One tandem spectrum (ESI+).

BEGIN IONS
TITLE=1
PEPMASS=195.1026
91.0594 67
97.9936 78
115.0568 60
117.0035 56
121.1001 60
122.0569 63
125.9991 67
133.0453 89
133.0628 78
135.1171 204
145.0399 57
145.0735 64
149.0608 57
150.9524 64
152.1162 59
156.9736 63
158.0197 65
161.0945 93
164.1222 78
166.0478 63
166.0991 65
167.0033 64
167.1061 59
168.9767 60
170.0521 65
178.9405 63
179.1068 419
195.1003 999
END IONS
Best ion formula, uncertain: C11H15O3+. This scan alone may not settle the call. Retention 185 s.

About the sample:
Organism or sample type: Cyanobacteria
Instrument: maXis
Preparation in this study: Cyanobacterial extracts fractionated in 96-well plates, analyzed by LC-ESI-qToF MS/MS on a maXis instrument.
Sample metadata: method: LC-ESI-qToF MS/MS, maXis
Data set: Cyanobacteria
